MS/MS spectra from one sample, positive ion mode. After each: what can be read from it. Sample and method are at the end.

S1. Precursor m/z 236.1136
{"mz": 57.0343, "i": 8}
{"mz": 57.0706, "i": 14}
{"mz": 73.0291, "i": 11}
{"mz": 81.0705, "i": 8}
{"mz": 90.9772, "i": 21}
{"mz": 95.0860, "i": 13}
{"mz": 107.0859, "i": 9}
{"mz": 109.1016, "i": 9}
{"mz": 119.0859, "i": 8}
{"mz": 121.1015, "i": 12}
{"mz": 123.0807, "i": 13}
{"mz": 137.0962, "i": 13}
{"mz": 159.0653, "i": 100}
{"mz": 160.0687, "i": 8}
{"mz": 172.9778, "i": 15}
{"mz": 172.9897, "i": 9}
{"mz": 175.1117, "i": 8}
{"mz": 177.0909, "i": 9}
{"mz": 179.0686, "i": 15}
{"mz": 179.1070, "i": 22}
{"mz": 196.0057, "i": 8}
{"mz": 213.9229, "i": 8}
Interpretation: Tentatively triacetin, CC(=O)OCC(COC(C)=O)OC(C)=O (C9H14O6, [M+NH4]+). Confidence 0.57. Elutes at 9.7 min.
Annotated peaks: 57.0343 = C3H5O+ | 57.0706 = C4H9+ | 73.0291 = C3H5O2+ | 81.0705 = C6H9+ | 95.0860 = C7H11+ | 107.0859 = C8H11+ | 109.1016 = C8H13+ | 123.0807 = C8H11O+ | 159.0653 = C7H11O4+ (loss of C2H7NO2)
Candidates for C9H14O6 [M+NH4]+, with the chance of each: triacetin, CC(=O)OCC(COC(C)=O)OC(C)=O (57%) | dimethyl 3-acetyloxypentanedioate, COC(=O)CC(CC(=O)OC)OC(C)=O (4%) | something else (39%)

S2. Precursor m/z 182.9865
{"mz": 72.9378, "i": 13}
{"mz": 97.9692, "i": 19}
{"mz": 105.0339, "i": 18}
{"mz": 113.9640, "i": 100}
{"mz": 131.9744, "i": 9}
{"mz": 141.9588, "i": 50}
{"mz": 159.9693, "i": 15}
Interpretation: Reads as inorganic or metal-containing ion. Confidence 0.80. Elutes at 9.7 min.

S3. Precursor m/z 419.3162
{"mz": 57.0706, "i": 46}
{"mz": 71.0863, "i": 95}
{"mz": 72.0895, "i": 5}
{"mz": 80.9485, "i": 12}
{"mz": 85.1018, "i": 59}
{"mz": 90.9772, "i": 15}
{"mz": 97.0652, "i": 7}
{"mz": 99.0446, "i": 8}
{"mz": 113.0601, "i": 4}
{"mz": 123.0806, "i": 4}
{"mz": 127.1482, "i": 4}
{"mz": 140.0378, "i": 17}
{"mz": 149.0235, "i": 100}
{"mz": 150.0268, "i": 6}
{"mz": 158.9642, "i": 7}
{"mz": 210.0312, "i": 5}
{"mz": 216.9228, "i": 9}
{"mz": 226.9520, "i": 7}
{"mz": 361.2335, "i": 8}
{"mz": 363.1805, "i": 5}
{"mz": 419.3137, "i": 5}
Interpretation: Likely formula C26H42O4 ([M+H]+, ion C26H43O4+). Class: Benzene and substituted derivatives. Confidence 0.94. Elutes at 9.7 min.
Annotated peaks: 57.0706 = C4H9+ | 71.0863 = C5H11+ | 85.1018 = C6H13+ | 97.0652 = C6H9O+ | 99.0446 = C5H7O2+ | 113.0601 = C6H9O2+ | 123.0806 = C8H11O+ | 127.1482 = C9H19+ | 149.0235 = C8H5O3+ | 419.3137 = C26H43O4+ (precursor)
Candidates for C26H42O4 [M+H]+, with the chance of each: Diisononyl phthalate, CC(C)CCCCCCOC(=O)c1ccccc1C(=O)OCCCCCCC(C)C (30%) | Bis(3,5,5-trimethylhexyl) phthalate, CC(CCOC(=O)c1ccccc1C(=O)OCCC(C)CC(C)(C)C)CC(C)(C)C (5%) | bis(2,4-dimethylheptyl) benzene-1,2-dicarboxylate, CCCC(C)CC(C)COC(=O)c1ccccc1C(=O)OCC(C)CC(C)CCC (3%) | something else (62%)

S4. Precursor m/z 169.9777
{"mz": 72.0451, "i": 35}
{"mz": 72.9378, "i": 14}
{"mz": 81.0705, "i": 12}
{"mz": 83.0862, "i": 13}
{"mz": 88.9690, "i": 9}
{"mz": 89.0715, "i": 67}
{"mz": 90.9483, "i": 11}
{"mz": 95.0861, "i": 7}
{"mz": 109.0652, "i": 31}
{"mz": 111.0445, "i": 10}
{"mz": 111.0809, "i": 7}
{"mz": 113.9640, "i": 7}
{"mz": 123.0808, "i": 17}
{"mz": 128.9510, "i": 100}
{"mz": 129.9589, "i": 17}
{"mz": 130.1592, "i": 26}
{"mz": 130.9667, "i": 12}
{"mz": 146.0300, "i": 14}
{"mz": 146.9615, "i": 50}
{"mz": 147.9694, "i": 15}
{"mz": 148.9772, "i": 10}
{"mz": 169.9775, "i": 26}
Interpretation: Likely iron adduct ion: FeC4H6N2O2+. Confidence 0.97. Elutes at 9.8 min.

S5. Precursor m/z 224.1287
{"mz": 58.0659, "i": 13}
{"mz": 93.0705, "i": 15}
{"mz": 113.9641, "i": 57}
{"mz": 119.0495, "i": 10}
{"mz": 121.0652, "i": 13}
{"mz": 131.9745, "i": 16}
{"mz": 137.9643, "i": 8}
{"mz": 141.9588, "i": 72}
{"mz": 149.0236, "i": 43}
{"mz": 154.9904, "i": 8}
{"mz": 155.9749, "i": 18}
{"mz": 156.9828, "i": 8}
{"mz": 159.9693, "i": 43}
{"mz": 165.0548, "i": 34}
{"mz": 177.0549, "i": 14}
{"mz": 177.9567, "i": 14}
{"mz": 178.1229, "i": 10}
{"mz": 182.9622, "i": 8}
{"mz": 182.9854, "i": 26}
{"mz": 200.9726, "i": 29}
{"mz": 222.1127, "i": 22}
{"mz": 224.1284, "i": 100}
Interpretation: Best ion formula, uncertain: C12H18NO3+. This spectrum alone may not be enough to confirm it. Much of the strong signal is not assigned to this ion. Elutes at 9.8 min.

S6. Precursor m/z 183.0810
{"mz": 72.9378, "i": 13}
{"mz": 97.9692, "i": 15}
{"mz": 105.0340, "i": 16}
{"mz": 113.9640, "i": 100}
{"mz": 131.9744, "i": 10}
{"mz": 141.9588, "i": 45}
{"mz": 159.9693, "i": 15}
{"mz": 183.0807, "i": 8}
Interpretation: Best ion formula, uncertain: C13H11O+. Much of the strong signal is not assigned to this ion. Elutes at 9.8 min.

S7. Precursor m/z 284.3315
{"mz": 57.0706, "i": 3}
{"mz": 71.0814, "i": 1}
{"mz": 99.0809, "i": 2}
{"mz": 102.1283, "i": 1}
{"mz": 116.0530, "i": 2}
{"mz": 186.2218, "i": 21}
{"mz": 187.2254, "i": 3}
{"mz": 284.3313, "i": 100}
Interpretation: Best ion formula, uncertain: C19H42N+. Confidence 0.77. Elutes at 9.8 min.
Annotated peaks: 57.0706 = C4H9+ | 102.1283 = C6H16N+ | 186.2218 = C12H28N+ (loss of C7H14) | 284.3313 = C19H42N+ (precursor)

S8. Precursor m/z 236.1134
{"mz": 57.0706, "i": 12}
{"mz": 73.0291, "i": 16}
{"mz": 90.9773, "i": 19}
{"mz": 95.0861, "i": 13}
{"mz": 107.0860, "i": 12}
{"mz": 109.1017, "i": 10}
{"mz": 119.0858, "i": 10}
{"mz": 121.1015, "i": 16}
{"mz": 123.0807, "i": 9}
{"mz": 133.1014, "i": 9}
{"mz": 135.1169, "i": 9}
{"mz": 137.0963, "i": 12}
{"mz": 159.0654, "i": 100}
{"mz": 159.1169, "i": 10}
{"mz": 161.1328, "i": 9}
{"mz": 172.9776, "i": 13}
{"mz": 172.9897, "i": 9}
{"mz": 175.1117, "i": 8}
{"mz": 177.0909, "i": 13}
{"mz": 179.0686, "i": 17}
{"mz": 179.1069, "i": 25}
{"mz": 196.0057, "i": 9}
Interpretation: Best ion formula, uncertain: C9H18NO6+. Confidence 0.73. Elutes at 9.8 min.
Annotated peaks: 57.0706 = C4H9+ | 73.0291 = C3H5O2+ | 95.0861 = C7H11+ | 107.0860 = C8H11+ | 109.1017 = C8H13+ | 123.0807 = C8H11O+ | 159.0654 = C7H11O4+ (loss of C2H7NO2)
Candidates for C9H14O6 [M+NH4]+, with the chance of each: triacetin, CC(=O)OCC(COC(C)=O)OC(C)=O (30%) | something else (70%)

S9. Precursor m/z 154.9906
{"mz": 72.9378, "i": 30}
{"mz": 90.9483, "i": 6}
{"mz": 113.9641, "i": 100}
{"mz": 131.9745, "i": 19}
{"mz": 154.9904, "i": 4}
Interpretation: Reads as inorganic or metal-containing ion. Confidence 0.80. Elutes at 9.8 min.

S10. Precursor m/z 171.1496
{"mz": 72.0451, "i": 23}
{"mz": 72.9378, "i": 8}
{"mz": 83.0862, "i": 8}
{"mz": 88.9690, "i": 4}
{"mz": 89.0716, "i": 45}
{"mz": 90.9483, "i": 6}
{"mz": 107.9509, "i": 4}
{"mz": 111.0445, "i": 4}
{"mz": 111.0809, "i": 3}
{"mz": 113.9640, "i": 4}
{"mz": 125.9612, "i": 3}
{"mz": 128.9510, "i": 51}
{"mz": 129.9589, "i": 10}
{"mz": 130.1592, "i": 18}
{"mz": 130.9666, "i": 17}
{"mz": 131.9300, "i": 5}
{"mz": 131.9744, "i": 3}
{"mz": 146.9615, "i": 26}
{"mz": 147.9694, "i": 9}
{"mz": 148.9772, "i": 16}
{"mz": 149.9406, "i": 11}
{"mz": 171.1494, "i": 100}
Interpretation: Best ion formula, uncertain: C9H19N2O+. Elutes at 9.8 min.

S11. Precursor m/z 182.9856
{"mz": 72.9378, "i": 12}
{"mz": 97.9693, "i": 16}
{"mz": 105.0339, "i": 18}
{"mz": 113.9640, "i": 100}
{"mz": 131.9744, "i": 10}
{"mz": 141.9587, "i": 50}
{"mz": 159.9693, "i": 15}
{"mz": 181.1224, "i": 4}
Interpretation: Reads as inorganic or metal-containing ion. Confidence 0.80. Elutes at 9.8 min.

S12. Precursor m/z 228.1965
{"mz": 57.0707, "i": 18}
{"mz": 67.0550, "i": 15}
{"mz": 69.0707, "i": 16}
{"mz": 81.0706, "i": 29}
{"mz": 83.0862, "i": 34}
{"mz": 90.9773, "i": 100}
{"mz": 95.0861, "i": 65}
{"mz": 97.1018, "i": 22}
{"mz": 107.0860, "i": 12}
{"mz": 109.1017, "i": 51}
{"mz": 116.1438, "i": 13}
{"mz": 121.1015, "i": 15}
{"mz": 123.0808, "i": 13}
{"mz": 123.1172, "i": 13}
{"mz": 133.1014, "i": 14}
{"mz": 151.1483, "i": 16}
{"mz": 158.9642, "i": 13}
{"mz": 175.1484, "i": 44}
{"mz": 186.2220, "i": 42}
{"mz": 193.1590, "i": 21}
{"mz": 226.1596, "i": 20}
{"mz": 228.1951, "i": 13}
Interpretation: Ion formula C13H26NO2+; adduct and structure open. Confidence 0.99. Elutes at 9.8 min.
Annotated peaks: 57.0707 = C4H9+ | 67.0550 = C5H7+ | 69.0707 = C5H9+ | 81.0706 = C6H9+ | 83.0862 = C6H11+ | 95.0861 = C7H11+ | 97.1018 = C7H13+ | 107.0860 = C8H11+ | 109.1017 = C8H13+ | 116.1438 = C7H18N+ | 121.1015 = C9H13+ | 123.0808 = C8H11O+ | 123.1172 = C9H15+ | 133.1014 = C10H13+ (loss of C3H13NO2) | 151.1483 = C11H19+ (loss of C2H7NO2) | 175.1484 = C13H19+ (loss of 2 H2O + NH3) | 193.1590 = C13H21O+ (loss of H2O + NH3) | 228.1951 = C13H26NO2+ (precursor)

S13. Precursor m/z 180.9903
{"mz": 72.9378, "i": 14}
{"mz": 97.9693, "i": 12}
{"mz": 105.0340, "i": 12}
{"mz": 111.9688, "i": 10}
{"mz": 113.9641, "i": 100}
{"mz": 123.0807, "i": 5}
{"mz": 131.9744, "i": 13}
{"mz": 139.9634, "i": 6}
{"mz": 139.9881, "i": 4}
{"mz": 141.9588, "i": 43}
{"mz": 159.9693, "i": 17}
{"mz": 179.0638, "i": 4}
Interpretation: Reads as inorganic or metal-containing ion. Confidence 0.80. Elutes at 9.8 min.

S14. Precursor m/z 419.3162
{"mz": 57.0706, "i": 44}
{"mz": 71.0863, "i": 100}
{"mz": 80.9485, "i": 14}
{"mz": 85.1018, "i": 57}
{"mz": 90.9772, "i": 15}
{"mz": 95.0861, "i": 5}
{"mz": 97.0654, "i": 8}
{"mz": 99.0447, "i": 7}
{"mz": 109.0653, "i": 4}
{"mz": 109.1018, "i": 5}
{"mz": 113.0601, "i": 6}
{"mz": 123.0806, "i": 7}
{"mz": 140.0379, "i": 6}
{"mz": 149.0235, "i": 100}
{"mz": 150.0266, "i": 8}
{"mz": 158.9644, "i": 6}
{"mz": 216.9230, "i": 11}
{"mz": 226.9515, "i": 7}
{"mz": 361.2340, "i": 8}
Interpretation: Likely formula C26H42O4 ([M+H]+, ion C26H43O4+). Class: Benzene and substituted derivatives. Confidence 0.94. Elutes at 9.8 min.
Annotated peaks: 57.0706 = C4H9+ | 71.0863 = C5H11+ | 85.1018 = C6H13+ | 95.0861 = C7H11+ | 97.0654 = C6H9O+ | 99.0447 = C5H7O2+ | 109.0653 = C7H9O+ | 109.1018 = C8H13+ | 113.0601 = C6H9O2+ | 123.0806 = C8H11O+ | 149.0235 = C8H5O3+
Candidates for C26H42O4 [M+H]+, with the chance of each: Diisononyl phthalate, CC(C)CCCCCCOC(=O)c1ccccc1C(=O)OCCCCCCC(C)C (30%) | Bis(3,5,5-trimethylhexyl) phthalate, CC(CCOC(=O)c1ccccc1C(=O)OCCC(C)CC(C)(C)C)CC(C)(C)C (5%) | bis(2,4-dimethylheptyl) benzene-1,2-dicarboxylate, CCCC(C)CC(C)COC(=O)c1ccccc1C(=O)OCC(C)CC(C)CCC (3%) | something else (62%)

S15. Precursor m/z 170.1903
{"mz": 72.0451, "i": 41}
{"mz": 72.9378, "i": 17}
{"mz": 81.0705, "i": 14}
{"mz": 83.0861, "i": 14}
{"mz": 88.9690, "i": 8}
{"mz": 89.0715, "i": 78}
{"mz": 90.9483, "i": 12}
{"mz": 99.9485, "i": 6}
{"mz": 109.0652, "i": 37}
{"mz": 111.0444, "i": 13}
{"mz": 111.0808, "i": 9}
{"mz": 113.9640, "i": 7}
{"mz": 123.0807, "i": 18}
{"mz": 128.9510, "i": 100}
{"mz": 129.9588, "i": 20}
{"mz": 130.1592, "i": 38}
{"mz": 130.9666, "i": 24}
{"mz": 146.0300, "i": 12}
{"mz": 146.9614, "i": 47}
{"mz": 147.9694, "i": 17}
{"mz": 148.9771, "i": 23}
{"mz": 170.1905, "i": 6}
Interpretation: Best ion formula, uncertain: C11H24N+. This spectrum alone may not be enough to confirm it. Much of the strong signal is not assigned to this ion. Elutes at 9.9 min.

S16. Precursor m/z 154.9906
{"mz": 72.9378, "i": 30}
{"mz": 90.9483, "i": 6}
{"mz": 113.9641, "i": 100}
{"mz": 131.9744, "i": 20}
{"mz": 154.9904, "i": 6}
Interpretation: Reads as inorganic or metal-containing ion. Confidence 0.80. Elutes at 9.9 min.

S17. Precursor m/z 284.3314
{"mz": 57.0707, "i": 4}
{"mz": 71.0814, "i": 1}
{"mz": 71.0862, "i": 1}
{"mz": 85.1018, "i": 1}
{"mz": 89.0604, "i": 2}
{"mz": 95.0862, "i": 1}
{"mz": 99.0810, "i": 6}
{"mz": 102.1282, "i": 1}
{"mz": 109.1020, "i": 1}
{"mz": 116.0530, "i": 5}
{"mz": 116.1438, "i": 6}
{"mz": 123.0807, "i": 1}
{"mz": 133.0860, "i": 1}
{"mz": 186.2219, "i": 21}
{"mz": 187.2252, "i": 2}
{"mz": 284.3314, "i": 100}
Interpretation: Best ion formula, uncertain: C19H42N+. Confidence 0.76. Elutes at 9.9 min.
Annotated peaks: 57.0707 = C4H9+ | 71.0862 = C5H11+ | 85.1018 = C6H13+ | 102.1282 = C6H16N+ | 116.1438 = C7H18N+ | 186.2219 = C12H28N+ (loss of C7H14) | 284.3314 = C19H42N+ (precursor)

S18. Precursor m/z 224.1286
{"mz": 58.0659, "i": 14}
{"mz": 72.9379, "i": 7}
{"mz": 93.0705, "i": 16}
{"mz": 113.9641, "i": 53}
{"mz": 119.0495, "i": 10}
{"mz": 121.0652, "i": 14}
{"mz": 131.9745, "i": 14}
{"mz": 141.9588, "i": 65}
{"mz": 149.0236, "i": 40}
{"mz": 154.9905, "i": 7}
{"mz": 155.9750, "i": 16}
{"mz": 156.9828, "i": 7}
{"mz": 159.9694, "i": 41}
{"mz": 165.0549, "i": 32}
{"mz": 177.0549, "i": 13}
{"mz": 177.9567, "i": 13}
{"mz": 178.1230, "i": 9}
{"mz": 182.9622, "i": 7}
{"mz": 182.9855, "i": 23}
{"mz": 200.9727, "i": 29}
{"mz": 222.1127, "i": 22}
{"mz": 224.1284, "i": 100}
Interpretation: Best ion formula, uncertain: C12H18NO3+. This spectrum alone may not be enough to confirm it. Much of the strong signal is not assigned to this ion. Elutes at 9.9 min.

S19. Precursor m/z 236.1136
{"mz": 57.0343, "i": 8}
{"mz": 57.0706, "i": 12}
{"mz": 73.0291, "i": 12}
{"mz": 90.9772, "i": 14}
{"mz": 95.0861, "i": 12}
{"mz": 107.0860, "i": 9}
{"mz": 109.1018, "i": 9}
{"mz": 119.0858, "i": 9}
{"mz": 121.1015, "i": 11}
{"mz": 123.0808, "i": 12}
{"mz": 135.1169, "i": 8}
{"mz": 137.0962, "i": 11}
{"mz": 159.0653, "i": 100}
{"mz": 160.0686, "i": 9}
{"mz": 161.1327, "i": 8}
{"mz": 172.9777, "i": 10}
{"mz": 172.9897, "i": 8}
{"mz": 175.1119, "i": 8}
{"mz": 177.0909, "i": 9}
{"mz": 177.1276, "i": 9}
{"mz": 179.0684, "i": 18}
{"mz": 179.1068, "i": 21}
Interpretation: Tentatively triacetin, CC(=O)OCC(COC(C)=O)OC(C)=O (C9H14O6, [M+NH4]+). Confidence 0.57. Elutes at 9.9 min.
Annotated peaks: 57.0343 = C3H5O+ | 57.0706 = C4H9+ | 73.0291 = C3H5O2+ | 95.0861 = C7H11+ | 107.0860 = C8H11+ | 109.1018 = C8H13+ | 123.0808 = C8H11O+ | 159.0653 = C7H11O4+ (loss of C2H7NO2)
Candidates for C9H14O6 [M+NH4]+, with the chance of each: triacetin, CC(=O)OCC(COC(C)=O)OC(C)=O (57%) | dimethyl 3-acetyloxypentanedioate, COC(=O)CC(CC(=O)OC)OC(C)=O (4%) | something else (39%)

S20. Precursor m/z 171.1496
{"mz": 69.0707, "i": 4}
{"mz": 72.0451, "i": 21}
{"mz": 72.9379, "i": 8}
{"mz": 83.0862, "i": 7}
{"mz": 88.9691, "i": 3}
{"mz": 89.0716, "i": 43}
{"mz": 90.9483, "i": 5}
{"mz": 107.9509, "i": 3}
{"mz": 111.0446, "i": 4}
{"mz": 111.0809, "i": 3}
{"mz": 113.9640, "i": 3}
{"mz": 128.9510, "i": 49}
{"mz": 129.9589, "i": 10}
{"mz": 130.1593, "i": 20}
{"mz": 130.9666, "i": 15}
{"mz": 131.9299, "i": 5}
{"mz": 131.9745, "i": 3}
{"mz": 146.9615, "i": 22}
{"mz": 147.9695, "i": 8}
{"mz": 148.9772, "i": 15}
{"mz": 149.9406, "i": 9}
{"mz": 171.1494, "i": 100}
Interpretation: Best ion formula, uncertain: C9H19N2O+. Elutes at 9.9 min.

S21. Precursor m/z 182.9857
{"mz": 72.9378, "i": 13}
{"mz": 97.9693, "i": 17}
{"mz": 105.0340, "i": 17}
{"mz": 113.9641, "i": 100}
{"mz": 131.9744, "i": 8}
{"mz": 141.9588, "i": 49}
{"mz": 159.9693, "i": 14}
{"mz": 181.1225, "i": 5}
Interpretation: Reads as inorganic or metal-containing ion. Confidence 0.80. Elutes at 9.9 min.

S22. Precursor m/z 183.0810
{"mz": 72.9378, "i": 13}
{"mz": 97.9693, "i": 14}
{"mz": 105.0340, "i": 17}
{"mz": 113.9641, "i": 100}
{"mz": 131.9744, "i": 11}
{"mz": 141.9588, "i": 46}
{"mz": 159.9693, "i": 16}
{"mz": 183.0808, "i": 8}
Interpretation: Best ion formula, uncertain: C13H11O+. Much of the strong signal is not assigned to this ion. Elutes at 9.9 min.

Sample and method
Instrument: Q Exactive HF-X
Method: positive mode, MS2, Q Exactive HF-X
Run type: blank
Project: DOM Interlab-LCMS 2021 - lab 18
Keywords: DOM, Interlab LCMS
Accession: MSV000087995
